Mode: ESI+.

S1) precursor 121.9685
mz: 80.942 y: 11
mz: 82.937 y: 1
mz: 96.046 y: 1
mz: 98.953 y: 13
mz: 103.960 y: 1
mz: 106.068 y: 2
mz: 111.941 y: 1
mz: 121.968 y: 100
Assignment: Likely inorganic or metal-containing ion. Estimated probability 0.80. Observed at 5.9 min.

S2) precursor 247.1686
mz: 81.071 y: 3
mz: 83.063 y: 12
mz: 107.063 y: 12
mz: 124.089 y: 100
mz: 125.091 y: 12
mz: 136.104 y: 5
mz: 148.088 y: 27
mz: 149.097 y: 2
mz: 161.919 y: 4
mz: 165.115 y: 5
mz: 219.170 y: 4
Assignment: Tentative composition C12H19N6+. A better scan would help confirm this. Some main peaks are unassigned, so the spectrum may be mixed. Observed at 5.9 min.

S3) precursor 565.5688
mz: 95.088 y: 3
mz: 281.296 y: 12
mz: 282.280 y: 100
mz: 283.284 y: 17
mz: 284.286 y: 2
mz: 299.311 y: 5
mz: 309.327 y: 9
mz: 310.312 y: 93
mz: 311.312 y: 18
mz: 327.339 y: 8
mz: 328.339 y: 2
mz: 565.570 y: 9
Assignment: Likely N-[2-(hexadecanoylamino)ethyl]octadecanamide, CCCCCCCCCCCCCCCCCC(=O)NCCNC(=O)CCCCCCCCCCCCCCC or a close isomer (C36H72N2O2, [M+H]+). Estimated probability 0.73. Observed at 6.7 min.
Fragment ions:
  m/z 565.570 precursor
  m/z 327.339 C20H43N2O+
  m/z 310.312 C20H40NO+
  m/z 309.327 C20H41N2+
  m/z 282.280 C18H36NO+
  m/z 281.296 C18H37N2+
Possible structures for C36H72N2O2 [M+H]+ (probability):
  N-[2-(hexadecanoylamino)ethyl]octadecanamide, CCCCCCCCCCCCCCCCCC(=O)NCCNC(=O)CCCCCCCCCCCCCCC (73%)
  not listed (27%)

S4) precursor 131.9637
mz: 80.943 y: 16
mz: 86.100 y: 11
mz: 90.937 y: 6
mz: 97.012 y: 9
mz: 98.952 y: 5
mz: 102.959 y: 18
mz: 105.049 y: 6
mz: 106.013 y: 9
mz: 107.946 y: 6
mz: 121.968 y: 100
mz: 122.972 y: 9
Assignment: Likely inorganic or metal-containing ion. A better scan would help confirm this. Estimated probability 0.77. Observed at 5.9 min.

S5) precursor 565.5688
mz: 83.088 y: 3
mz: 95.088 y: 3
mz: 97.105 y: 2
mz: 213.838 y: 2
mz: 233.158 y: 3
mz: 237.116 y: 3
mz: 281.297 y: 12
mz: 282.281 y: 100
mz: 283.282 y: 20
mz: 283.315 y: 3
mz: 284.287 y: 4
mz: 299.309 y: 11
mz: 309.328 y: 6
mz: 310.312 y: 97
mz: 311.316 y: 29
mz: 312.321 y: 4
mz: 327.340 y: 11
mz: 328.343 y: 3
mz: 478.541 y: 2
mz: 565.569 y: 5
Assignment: Likely N-[2-(hexadecanoylamino)ethyl]octadecanamide, CCCCCCCCCCCCCCCCCC(=O)NCCNC(=O)CCCCCCCCCCCCCCC or a close isomer (C36H72N2O2, [M+H]+). Estimated probability 0.72. Observed at 6.7 min.
Fragment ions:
  m/z 565.569 precursor
  m/z 327.340 C20H43N2O+
  m/z 310.312 C20H40NO+
  m/z 309.328 C20H41N2+
  m/z 299.309 C18H39N2O+
  m/z 282.281 C18H36NO+
  m/z 281.297 C18H37N2+
Possible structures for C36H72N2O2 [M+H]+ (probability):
  N-[2-(hexadecanoylamino)ethyl]octadecanamide, CCCCCCCCCCCCCCCCCC(=O)NCCNC(=O)CCCCCCCCCCCCCCC (72%)
  not listed (28%)

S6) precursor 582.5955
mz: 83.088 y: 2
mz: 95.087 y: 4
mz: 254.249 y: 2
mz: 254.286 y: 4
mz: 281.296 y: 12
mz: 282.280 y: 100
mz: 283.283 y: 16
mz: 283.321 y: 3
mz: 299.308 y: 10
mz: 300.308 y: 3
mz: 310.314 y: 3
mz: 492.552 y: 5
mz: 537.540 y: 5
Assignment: Tentative composition C36H76N3O2+. Estimated probability 0.51. Observed at 6.3 min.
Fragment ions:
  m/z 537.540 C34H69N2O2+
  m/z 492.552 C34H70N+
  m/z 299.308 C18H39N2O+
  m/z 282.280 C18H36NO+
  m/z 281.296 C18H37N2+
Possible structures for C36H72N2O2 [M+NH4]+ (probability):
  N-[2-(hexadecanoylamino)ethyl]octadecanamide, CCCCCCCCCCCCCCCCCC(=O)NCCNC(=O)CCCCCCCCCCCCCCC (43%)
  not listed (57%)

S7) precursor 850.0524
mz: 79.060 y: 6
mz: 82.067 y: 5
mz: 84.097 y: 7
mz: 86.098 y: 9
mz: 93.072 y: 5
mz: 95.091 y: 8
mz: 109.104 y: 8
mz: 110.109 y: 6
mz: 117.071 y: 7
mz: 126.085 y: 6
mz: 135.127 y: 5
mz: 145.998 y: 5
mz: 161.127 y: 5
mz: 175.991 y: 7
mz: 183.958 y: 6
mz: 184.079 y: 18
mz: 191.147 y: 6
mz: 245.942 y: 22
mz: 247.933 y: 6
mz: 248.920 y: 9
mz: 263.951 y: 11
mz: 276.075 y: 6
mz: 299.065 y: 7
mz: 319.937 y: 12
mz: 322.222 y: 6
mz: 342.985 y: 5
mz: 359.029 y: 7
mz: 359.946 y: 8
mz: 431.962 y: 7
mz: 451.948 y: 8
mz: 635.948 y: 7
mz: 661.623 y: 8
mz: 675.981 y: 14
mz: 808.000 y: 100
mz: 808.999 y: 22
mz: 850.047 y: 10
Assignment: Mass differences fit C3H6 to 808.000. Observed at 6.4 min.

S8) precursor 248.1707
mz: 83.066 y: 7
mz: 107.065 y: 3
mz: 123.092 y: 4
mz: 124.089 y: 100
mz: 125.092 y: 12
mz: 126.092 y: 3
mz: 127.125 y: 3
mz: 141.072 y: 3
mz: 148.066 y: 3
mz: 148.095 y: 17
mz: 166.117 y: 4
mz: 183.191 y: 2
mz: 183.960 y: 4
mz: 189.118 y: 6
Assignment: Tentative composition C12H19N6+. The selected precursor is its M+1 isotope peak. Observed at 6.9 min.

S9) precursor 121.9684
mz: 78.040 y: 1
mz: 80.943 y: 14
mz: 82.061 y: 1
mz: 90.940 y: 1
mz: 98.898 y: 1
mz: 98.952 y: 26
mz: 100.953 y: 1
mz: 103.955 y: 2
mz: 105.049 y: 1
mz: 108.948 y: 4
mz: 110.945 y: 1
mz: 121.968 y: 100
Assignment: Likely inorganic or metal-containing ion. Estimated probability 0.80. Observed at 5.9 min.

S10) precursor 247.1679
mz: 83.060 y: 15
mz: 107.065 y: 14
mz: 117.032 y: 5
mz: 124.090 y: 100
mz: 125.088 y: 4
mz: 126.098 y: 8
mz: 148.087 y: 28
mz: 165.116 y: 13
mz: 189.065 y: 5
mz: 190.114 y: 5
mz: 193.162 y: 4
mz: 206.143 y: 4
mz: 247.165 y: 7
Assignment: Tentative composition C12H19N6+. A better scan would help confirm this. Some main peaks are unassigned, so the spectrum may be mixed. Observed at 5.9 min.

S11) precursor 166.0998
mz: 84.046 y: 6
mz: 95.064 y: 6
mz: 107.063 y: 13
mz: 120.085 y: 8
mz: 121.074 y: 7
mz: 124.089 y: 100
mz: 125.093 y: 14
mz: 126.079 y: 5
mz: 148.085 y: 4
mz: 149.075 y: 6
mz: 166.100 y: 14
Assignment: C8H12N3O+; most likely C8H11N3O as [M+H]+. No structure assigned. Observed at 5.9 min.

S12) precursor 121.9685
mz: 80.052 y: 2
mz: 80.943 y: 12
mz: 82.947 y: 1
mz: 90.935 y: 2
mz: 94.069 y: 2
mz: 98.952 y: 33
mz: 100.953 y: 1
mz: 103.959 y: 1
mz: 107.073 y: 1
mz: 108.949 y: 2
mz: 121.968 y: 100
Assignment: Likely inorganic or metal-containing ion. Estimated probability 0.80. Observed at 6.5 min.

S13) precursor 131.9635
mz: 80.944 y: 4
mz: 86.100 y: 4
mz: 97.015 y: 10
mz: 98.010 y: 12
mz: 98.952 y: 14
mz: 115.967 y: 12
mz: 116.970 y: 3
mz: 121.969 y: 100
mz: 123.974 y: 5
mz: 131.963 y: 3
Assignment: Likely inorganic or metal-containing ion. A better scan would help confirm this. Estimated probability 0.72. Observed at 5.8 min.

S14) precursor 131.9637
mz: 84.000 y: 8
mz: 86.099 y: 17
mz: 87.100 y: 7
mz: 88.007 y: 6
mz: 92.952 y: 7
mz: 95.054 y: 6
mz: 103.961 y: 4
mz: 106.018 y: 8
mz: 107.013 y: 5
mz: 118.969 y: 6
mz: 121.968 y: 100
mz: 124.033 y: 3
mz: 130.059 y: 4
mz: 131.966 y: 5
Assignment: Likely inorganic or metal-containing ion. A better scan would help confirm this. Estimated probability 0.71. Observed at 5.9 min.

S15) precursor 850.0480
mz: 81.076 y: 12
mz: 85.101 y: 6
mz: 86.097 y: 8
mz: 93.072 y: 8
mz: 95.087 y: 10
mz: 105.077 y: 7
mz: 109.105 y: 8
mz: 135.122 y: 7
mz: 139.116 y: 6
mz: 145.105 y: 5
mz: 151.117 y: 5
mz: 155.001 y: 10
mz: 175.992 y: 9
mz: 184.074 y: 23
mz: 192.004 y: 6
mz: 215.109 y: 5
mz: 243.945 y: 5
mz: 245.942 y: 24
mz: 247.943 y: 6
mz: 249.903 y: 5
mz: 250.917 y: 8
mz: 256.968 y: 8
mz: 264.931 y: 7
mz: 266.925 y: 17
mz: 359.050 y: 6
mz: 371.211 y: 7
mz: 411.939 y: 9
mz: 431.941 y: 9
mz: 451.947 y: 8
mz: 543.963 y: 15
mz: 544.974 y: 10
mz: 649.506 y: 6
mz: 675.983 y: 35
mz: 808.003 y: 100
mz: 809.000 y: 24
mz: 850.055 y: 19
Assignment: Mass differences fit C3H6 to 808.003. Observed at 6.3 min.

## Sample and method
Listed for the study as a whole: Mus musculus, Leishmania major
Acquired on: maXis
Study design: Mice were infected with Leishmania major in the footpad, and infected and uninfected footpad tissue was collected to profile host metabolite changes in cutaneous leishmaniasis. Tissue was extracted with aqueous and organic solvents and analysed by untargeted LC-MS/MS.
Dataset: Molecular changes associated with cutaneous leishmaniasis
